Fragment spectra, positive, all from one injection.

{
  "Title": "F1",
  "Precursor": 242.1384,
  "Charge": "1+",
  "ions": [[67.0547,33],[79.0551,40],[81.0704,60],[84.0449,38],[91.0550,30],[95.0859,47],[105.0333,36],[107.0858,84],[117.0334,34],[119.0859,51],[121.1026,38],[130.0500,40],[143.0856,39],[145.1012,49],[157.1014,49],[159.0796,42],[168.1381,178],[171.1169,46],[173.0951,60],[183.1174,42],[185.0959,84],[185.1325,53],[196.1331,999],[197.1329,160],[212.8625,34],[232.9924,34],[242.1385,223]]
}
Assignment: Likely formula C12H19NO4 ([M+H]+, ion C12H20NO4+). Likely class: Carboxylic acids and derivatives. Elutes at 207 s.
Peaks: 242.1385 C12H20NO4+ precursor; 196.1331 C11H18NO2+ loss of CH2O2; 168.1381 C10H18NO+ loss of C2H2O3; 145.1012 C11H13+ loss of CH7NO4; 130.0500 C5H8NO3+; 119.0859 C9H11+; 107.0858 C8H11+; 95.0859 C7H11+; 81.0704 C6H9+; 79.0551 C6H7+

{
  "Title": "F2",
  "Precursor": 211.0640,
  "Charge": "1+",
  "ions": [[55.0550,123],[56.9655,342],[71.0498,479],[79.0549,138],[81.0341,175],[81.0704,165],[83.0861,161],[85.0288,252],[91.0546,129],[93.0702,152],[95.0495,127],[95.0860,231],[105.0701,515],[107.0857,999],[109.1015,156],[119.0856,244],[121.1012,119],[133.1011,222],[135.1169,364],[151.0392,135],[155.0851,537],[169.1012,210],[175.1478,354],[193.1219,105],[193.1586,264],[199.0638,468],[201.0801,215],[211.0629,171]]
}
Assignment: By mass alone: 119.0856 C9H11+, 107.0857 C8H11+, 105.0701 C8H9+, 95.0860 C7H11+, 95.0495 C6H7O+, 93.0702 C7H9+, 91.0546 C7H7+, 83.0861 C6H11+, 81.0704 C6H9+, 81.0341 C5H5O+. Elutes at 208 s.

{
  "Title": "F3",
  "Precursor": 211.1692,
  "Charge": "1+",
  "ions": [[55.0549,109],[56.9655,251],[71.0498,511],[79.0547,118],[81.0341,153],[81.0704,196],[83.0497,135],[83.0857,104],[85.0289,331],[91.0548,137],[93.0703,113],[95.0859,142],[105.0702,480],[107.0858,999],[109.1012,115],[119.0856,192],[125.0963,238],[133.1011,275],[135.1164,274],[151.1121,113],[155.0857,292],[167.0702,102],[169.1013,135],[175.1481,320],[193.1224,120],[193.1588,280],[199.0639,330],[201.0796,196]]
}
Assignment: Likely formula C13H22O2 ([M+H]+, ion C13H23O2+). Elutes at 209 s.
Candidates for C13H22O2 [M+H]+, with the chance of each: CC(=O)CCC=C(C)CCC(=O)C(C)C (in silico): 9%; C=C1CCC(O)C(C)(C)C1CCC(C)=O: 7%; 4-(4-hydroxy-2,6,6-trimethylcyclohexen-1-yl)butan-2-one, CC(=O)CCC1=C(C)CC(O)CC1(C)C: 4%; not listed: 80%
Peaks: 193.1588 C13H21O+ loss of H2O; 175.1481 C13H19+ loss of 2 H2O; 151.1121 C10H15O+ loss of C3H8O; 135.1164 C10H15+ loss of C3H8O2; 133.1011 C10H13+ loss of C3H10O2; 125.0963 C8H13O+ loss of C5H10O; 109.1012 C8H13+; 107.0858 C8H11+; 105.0702 C8H9+; 95.0859 C7H11+; 93.0703 C7H9+; 91.0548 C7H7+; 85.0289 C4H5O2+; 83.0857 C6H11+; 83.0497 C5H7O+; 81.0704 C6H9+; 81.0341 C5H5O+; 79.0547 C6H7+; 71.0498 C4H7O+; 55.0549 C4H7+

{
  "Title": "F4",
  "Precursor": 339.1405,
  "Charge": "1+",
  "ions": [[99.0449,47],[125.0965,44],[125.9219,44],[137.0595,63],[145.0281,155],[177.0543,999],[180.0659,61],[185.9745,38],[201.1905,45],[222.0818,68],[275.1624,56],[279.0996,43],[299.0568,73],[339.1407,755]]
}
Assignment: Ranked ion formulas (unconfirmed): C13H27N2O4S2+ (score 0.09, explains 50%). Elutes at 211 s.

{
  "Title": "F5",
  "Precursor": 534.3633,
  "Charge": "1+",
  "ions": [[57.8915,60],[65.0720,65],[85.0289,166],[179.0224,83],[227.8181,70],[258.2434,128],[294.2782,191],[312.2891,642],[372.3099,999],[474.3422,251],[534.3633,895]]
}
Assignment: Likely formula C27H51NO9 ([M+H]+, ion C27H52NO9+). Elutes at 213 s.

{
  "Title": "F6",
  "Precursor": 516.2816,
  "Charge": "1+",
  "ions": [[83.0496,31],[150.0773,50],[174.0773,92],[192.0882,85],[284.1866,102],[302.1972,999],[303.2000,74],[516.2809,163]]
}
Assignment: Ranked ion formulas (unconfirmed): C26H38N5O6+ (score 0.09, explains 90%). By mass alone: 174.0773 C8H8N5+, 150.0773 C6H8N5+. Elutes at 214 s.

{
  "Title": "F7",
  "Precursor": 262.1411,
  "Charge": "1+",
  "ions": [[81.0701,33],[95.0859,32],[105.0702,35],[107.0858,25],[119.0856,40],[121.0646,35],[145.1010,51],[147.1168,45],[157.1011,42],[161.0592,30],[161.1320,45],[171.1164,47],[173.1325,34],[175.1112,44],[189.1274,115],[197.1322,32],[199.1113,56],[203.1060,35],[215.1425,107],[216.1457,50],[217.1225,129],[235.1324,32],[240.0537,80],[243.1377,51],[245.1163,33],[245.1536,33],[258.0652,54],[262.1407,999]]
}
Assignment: By mass alone: 147.1168 C11H15+, 121.0646 C8H9O+, 119.0856 C9H11+, 107.0858 C8H11+, 105.0702 C8H9+, 95.0859 C7H11+, 81.0701 C6H9+. Elutes at 218 s.

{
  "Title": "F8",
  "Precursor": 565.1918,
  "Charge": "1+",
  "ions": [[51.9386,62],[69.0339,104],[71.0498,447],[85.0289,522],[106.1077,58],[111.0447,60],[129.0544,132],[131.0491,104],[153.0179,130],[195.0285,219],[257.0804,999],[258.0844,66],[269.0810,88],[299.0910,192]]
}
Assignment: [M+H]+ of C27H32O13; a weak lead is CC1OC(OCC2OC(Oc3cc(O)c4c(c3)OC(c3ccccc3)CC4=O)C(O)C(O)C2O)C(O)C(O)C1O or something close to it. Likely class: Flavonoids. Elutes at 222 s.
Candidates for C27H32O13 [M+H]+, with the chance of each: CC1OC(OCC2OC(Oc3cc(O)c4c(c3)OC(c3ccccc3)CC4=O)C(O)C(O)C2O)C(O)C(O)C1O: 33%; Pinocembrin 7-rhamnosylglucoside, CC1OC(OC2C(Oc3cc(O)c4c(c3)OC(c3ccccc3)CC4=O)OC(CO)C(O)C2O)C(O)C(O)C1O: 11%; not listed: 56%
Peaks: 299.0910 C17H15O5+; 269.0810 C16H13O4+; 257.0804 C15H13O4+; 195.0285 C9H7O5+; 153.0179 C7H5O4+; 131.0491 C9H7O+; 129.0544 C6H9O3+; 111.0447 C6H7O2+; 85.0289 C4H5O2+; 71.0498 C4H7O+; 69.0339 C4H5O+

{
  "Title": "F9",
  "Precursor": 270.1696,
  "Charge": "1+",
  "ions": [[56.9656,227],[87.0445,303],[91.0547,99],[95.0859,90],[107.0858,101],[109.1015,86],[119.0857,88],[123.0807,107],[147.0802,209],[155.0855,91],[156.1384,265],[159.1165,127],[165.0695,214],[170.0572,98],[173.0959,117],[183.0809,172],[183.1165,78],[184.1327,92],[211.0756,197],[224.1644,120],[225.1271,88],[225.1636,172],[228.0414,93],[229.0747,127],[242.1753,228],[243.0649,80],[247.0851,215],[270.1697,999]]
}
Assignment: Ion formula probably C14H24NO4+. Elutes at 225 s.
Peaks: 270.1697 C14H24NO4+ precursor; 242.1753 C13H24NO3+ loss of CO; 224.1644 C13H22NO2+ loss of CH2O2; 184.1327 C10H18NO2+ loss of C4H6O2; 173.0959 C12H13O+ loss of C2H11NO3; 170.0572 C8H10O4+•; 159.1165 C12H15+; 156.1384 C9H18NO+; 155.0855 C12H11+; 147.0802 C10H11O+; 123.0807 C8H11O+; 119.0857 C9H11+; 109.1015 C8H13+; 107.0858 C8H11+; 95.0859 C7H11+; 91.0547 C7H7+; 87.0445 C4H7O2+

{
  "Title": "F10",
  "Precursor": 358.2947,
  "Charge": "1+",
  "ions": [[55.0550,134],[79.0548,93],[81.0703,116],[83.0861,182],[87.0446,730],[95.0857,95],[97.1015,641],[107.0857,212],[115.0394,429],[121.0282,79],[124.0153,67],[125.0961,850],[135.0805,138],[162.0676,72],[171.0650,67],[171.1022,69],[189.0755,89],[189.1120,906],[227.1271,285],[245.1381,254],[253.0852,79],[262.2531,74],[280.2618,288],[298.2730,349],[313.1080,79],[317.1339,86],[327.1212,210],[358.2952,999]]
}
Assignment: Ion formula probably C20H40NO4+. The call may need more than this one scan. Elutes at 225 s.
Peaks: 358.2952 C20H40NO4+ precursor; 262.2531 C18H32N+ loss of C2H8O4; 189.1120 C9H17O4+; 171.1022 C9H15O3+; 171.0650 C8H11O4+; 135.0805 C9H11O+; 125.0961 C8H13O+; 121.0282 C7H5O2+; 115.0394 C5H7O3+; 107.0857 C8H11+; 97.1015 C7H13+; 95.0857 C7H11+; 87.0446 C4H7O2+; 83.0861 C6H11+; 81.0703 C6H9+; 79.0548 C6H7+; 55.0550 C4H7+

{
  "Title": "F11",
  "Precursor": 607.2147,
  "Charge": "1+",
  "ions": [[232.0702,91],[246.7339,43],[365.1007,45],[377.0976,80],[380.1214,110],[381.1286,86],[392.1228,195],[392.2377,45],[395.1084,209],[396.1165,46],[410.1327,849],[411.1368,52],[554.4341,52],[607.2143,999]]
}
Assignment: Ion formula probably C31H36NaO11+. Another ion of the same compound would help confirm this. Elutes at 226 s.

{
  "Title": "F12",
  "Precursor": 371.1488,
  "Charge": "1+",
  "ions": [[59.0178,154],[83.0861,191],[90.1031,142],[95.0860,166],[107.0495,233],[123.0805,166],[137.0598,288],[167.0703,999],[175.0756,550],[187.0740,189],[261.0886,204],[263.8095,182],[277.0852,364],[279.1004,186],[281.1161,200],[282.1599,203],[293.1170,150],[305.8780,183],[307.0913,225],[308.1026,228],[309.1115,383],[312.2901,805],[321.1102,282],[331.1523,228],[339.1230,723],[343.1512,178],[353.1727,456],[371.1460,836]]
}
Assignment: Ion formula C21H23O6+; adduct and structure open. Elutes at 228 s.

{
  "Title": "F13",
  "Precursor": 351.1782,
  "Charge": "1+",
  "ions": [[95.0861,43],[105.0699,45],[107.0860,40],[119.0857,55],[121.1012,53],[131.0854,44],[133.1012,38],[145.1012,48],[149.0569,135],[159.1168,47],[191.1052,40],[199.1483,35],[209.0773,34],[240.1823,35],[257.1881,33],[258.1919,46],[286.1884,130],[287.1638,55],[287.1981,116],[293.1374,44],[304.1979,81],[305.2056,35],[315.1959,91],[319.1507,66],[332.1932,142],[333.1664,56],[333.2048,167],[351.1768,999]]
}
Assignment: Losses from the precursor: CH2O2 + H2O to 287.1638. By mass alone: 159.1168 C12H15+, 145.1012 C11H13+, 133.1012 C10H13+, 131.0854 C10H11+, 121.1012 C9H13+, 119.0857 C9H11+, 107.0860 C8H11+, 105.0699 C8H9+, 95.0861 C7H11+. Elutes at 231 s.

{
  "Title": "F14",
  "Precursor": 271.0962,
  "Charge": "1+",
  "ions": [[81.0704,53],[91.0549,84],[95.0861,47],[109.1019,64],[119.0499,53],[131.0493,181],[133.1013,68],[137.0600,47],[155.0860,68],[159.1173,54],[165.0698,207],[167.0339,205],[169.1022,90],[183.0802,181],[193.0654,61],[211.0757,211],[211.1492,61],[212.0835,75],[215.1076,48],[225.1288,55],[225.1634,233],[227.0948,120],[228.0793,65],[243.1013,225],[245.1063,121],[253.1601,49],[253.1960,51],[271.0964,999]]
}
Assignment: Ion formula probably C16H15O4+. Elutes at 232 s.
Peaks: 271.0964 C16H15O4+ precursor; 243.1013 C15H15O3+ loss of CO; 228.0793 C14H12O3+•; 215.1076 C14H15O2+ loss of C2O2; 212.0835 C14H12O2+•; 211.0757 C14H11O2+ loss of C2H4O2; 193.0654 C14H9O+ loss of C2H6O3; 183.0802 C13H11O+ loss of C3H4O3; 169.1022 C13H13+; 167.0339 C8H7O4+; 165.0698 C13H9+; 155.0860 C12H11+; 137.0600 C8H9O2+; 131.0493 C9H7O+; 119.0499 C8H7O+; 91.0549 C7H7+; 81.0704 C6H9+

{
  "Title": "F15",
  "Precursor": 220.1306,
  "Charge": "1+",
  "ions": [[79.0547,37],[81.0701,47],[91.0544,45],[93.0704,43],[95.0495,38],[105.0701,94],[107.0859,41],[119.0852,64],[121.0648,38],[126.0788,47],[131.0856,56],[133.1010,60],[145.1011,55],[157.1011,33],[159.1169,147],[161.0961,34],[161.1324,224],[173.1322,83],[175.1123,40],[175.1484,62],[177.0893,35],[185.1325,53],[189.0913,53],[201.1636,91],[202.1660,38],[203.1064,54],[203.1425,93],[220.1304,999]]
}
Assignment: Ion formula C11H19NNaO2+; adduct and structure open. Another ion of the same compound would help confirm this. Elutes at 232 s.

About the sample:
Instrument: Q Exactive
Sample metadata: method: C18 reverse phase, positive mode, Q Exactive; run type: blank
Project: ONR Primary - Stool and Plasma
